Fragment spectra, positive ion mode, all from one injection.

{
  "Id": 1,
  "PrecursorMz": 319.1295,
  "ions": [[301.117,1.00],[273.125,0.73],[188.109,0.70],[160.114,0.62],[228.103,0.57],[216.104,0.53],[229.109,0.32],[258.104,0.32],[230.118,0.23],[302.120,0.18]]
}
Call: Ion formula probably C16H19N2O5+. This ion alone may not settle the call. tR 3.4 min.

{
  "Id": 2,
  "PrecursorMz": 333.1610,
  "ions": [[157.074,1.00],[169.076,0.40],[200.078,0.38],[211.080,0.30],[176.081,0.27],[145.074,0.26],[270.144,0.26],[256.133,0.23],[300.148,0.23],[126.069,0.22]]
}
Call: Unknown. tR 0.6 min.

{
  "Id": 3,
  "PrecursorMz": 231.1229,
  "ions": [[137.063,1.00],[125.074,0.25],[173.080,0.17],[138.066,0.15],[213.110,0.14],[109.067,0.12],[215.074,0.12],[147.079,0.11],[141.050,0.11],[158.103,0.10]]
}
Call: No confident match or formula. tR 2.9 min.

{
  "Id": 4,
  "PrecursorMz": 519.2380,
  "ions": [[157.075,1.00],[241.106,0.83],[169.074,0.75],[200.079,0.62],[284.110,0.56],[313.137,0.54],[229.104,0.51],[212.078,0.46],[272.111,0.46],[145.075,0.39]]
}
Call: The ion is C26H40NaO7S+. This ion alone may not settle the call. Estimated probability 0.94. tR 2.4 min.

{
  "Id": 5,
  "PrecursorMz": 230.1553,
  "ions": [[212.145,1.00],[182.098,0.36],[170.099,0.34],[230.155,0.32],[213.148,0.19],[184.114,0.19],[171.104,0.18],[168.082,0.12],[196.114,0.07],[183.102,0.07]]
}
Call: Ion C15H20NO+, likely [M+H]+ of C15H19NO; structure open. Estimated probability 0.88. tR 3.3 min.
Annotated peaks: 230.155: precursor | 212.145: C15H18N+ | 196.114: C14H14N+ | 168.082: C12H10N+

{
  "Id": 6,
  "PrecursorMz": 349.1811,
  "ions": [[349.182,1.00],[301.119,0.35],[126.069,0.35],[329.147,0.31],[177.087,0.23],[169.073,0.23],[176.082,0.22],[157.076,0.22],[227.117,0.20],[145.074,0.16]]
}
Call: Ion formula probably C14H30NaO8+. This ion alone may not settle the call. Some main peaks are unassigned, so the spectrum may be mixed. tR 2.6 min.

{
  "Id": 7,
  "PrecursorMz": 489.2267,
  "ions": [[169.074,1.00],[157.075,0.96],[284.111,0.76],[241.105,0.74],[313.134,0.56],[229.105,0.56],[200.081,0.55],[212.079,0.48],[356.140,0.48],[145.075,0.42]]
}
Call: Not annotated. tR 2.1 min.

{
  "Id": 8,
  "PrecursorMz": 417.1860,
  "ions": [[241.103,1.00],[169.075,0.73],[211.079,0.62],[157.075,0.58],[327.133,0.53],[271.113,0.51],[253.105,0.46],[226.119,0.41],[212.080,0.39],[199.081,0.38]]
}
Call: Formula candidates: C18H29N2O9+ 0.13. tR 0.8 min.

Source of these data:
Source given for the study: animalia
Acquired on: maXis
Preparation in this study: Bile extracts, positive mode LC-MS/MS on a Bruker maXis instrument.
Material: bile
Method: positive mode LC-MS/MS, maXis
Title: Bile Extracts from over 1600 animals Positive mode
Keywords: Bile Acids, Animals, Bile Salts
